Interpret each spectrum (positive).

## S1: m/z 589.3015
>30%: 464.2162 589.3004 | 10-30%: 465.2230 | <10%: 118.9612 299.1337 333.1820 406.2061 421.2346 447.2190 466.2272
Ion C33H41N4O6+, likely [M+H]+ of C33H40N4O6; structure open. Class: Tetrapyrroles and derivatives.
Peak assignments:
  299.1337 C12H19N4O5+
  464.2162 C26H30N3O5+
  465.2230 C26H31N3O5+•
  589.3004 C33H41N4O6+ precursor
Chance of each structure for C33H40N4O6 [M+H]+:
  CC=C1C(=CC2=NC(=Cc3[nH]c(CC4NC(=O)C(CC)=C4C)c(C)c3CCC(=O)O)C(CCC(=O)O)=C2C)NC(=O)C1C (in silico) (0.13)
  something else (0.87)

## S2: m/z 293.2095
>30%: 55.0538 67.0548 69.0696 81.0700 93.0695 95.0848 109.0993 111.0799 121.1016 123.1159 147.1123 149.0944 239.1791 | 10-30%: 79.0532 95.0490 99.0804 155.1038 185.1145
Low-mass fragments fit 123.1159 C9H15+, 111.0799 C7H11O+, 99.0804 C6H11O+, 95.0848 C7H11+, 95.0490 C6H7O+, 93.0695 C7H9+, 81.0700 C6H9+, 69.0696 C5H9+, 55.0538 C4H7+.

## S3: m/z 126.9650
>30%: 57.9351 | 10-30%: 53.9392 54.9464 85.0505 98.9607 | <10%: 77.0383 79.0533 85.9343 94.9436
Reads as inorganic or metal-containing ion.

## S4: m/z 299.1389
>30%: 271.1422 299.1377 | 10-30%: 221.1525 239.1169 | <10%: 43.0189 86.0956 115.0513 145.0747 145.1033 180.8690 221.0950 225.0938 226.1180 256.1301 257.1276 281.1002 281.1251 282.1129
Ion formula probably C17H19N2O3+.

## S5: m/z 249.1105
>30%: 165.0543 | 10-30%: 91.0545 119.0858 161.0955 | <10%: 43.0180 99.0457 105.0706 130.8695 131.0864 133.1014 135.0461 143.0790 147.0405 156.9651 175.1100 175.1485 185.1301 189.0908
Low-mass fragments fit 133.1014 C10H13+, 119.0858 C9H11+, 91.0545 C7H7+, 43.0180 C2H3O+.

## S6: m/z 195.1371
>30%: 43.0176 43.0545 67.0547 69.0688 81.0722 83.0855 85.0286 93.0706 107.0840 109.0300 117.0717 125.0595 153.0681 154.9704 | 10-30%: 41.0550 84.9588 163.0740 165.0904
Ion formula probably C12H19O2+.
Peak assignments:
  43.0176 C2H3O+
  43.0545 C3H7+
  67.0547 C5H7+
  69.0688 C5H9+
  83.0855 C6H11+
  85.0286 C4H5O2+
  93.0706 C7H9+
  125.0595 C7H9O2+ loss of C5H10
  165.0904 C10H13O2+ loss of C2H6

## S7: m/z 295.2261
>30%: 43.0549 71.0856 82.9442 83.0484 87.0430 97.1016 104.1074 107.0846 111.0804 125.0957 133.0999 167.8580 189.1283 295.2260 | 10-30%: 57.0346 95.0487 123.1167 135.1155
Ion formula C18H31O3+; adduct and structure open.

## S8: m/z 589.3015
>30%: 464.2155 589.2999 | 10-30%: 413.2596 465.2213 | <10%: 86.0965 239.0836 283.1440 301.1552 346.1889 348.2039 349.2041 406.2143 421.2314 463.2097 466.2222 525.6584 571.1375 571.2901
Ion formula probably C33H41N4O6+. The call may need more than this one scan.
Peak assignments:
  86.0965 C5H12N+
  283.1440 C17H19N2O2+
  301.1552 C17H21N2O3+
  346.1889 C19H26N2O4+•
  348.2039 C19H28N2O4+•
  413.2596 C28H33N2O+
  421.2314 C22H33N2O6+
  463.2097 C28H31O6+
  464.2155 C26H30N3O5+
  571.2901 C33H39N4O5+ loss of H2O
  589.2999 C33H41N4O6+ precursor
Chance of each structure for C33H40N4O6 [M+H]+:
  C=CC1=C(C)C(Cc2[nH]c(Cc3[nH]c(CC4NC(=O)C(C)=C4C=C)c(C)c3CCC(=O)O)c(CCC(=O)O)c2C)NC1=O (0.12)
  something else (0.88)

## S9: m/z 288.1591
>30%: 86.0964 135.0432 288.1578 | 10-30%: 138.0907 | <10%: 58.0667 112.0762 117.0697 120.9739 131.0828 137.0566 152.1051 158.9883 161.0574 165.8705 166.8697 186.0093 199.0204 238.8911
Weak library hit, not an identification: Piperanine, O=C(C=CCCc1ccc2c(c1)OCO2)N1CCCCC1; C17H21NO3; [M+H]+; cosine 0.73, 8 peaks. Ranked ion formulas (unconfirmed): C17H22NO3+ (score 0.64, explains 38%). If right, neutral C17H21NO3, [M+H]+. Assuming C17H22NO3+: peaks explained: 138.0907 C8H12NO+, 135.0432 C8H7O2+, 117.0697 C9H9+, 112.0762 C6H10NO+, 86.0964 C5H12N+.

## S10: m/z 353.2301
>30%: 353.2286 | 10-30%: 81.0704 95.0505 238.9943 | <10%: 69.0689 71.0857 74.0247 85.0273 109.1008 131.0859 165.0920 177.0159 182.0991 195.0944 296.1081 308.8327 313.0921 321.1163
Low-mass fragments fit 131.0859 C10H11+, 109.1008 C8H13+, 71.0857 C5H11+.

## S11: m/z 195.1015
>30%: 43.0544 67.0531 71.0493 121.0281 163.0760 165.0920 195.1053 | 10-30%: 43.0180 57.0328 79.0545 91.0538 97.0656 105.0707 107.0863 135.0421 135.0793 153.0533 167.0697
Ion formula probably C11H15O3+. The call may need more than this one scan.
Peak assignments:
  43.0180 C2H3O+
  43.0544 C3H7+
  57.0328 C3H5O+
  67.0531 C5H7+
  71.0493 C4H7O+
  79.0545 C6H7+
  91.0538 C7H7+
  107.0863 C8H11+ loss of C3H4O3
  121.0281 C7H5O2+ loss of C4H10O
  135.0793 C9H11O+ loss of C2H4O2
  153.0533 C8H9O3+ loss of C3H6
  167.0697 C9H11O3+ loss of C2H4

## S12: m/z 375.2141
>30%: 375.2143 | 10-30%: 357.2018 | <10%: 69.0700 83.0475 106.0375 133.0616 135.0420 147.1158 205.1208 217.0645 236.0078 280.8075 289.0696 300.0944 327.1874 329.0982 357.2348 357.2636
Ion formula probably C20H32NaO5+.

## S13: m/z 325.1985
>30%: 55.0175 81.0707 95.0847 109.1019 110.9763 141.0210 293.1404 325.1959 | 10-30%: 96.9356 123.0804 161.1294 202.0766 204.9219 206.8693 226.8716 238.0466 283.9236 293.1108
Low-mass fragments fit 123.0804 C8H11O+, 95.0847 C7H11+, 55.0175 C3H3O+.

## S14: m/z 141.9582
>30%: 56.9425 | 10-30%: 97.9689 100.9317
Reads as inorganic or metal-containing ion.

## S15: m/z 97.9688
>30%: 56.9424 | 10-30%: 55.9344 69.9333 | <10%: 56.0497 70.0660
Reads as inorganic or metal-containing ion.

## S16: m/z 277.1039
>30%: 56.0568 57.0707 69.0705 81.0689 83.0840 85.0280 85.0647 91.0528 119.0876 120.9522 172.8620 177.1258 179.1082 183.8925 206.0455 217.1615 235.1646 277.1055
Low-mass fragments fit 85.0647 C5H9O+, 85.0280 C4H5O2+.

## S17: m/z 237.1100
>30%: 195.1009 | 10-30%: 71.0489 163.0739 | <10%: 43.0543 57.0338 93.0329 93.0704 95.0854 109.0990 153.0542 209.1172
Ion C13H17O4+, likely [M+H]+ of C13H16O4; structure open.
Peak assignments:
  43.0543 C3H7+
  57.0338 C3H5O+
  71.0489 C4H7O+
  93.0329 C6H5O+
  93.0704 C7H9+
  95.0854 C7H11+
  153.0542 C8H9O3+ loss of C5H8O
  195.1009 C11H15O3+ loss of C2H2O
  209.1172 C12H17O3+ loss of CO

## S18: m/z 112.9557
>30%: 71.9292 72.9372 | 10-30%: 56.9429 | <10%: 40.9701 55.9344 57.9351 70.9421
Reads as inorganic or metal-containing ion.

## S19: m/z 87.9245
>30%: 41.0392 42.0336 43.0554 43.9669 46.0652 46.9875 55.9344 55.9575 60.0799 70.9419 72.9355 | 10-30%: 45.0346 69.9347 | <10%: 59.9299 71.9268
Unknown.

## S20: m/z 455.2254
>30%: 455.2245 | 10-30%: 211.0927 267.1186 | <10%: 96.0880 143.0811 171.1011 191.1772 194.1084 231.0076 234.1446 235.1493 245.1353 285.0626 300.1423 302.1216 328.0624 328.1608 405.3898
Ion formula probably C21H36NaO9+.
Peak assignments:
  171.1011 C9H15O3+
  211.0927 C9H16NaO4+
  245.1353 C10H22NaO5+
  267.1186 C12H20NaO5+
  455.2245 C21H36NaO9+ precursor

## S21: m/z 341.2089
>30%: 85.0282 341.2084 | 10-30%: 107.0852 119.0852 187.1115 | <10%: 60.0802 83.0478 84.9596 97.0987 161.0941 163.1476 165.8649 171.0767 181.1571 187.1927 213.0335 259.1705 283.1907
Ion formula probably C20H30NaO3+.
Peak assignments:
  85.0282 C4H5O2+
  107.0852 C8H11+
  119.0852 C9H11+
  161.0941 C9H14NaO+
  163.1476 C12H19+
  171.0767 C10H12NaO+
  187.1115 C13H15O+
  341.2084 C20H30NaO3+ precursor

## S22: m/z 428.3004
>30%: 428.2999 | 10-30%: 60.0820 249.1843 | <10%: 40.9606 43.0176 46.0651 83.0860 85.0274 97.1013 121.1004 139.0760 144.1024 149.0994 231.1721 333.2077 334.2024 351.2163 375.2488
Ion formula probably C23H42NO6+.

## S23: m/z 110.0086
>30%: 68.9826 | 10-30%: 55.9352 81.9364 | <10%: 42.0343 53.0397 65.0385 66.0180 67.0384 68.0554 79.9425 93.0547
Reads as inorganic or metal-containing ion.

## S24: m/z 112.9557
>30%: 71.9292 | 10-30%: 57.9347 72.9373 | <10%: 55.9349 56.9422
Reads as inorganic or metal-containing ion.

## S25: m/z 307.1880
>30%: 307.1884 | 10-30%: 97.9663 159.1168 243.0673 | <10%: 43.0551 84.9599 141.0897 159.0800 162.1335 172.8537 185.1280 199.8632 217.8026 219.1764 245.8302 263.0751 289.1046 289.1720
Unassigned.

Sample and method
Organism or sample type: Homo sapiens
MS platform: 6545 Q-TOF LC/MS
Project: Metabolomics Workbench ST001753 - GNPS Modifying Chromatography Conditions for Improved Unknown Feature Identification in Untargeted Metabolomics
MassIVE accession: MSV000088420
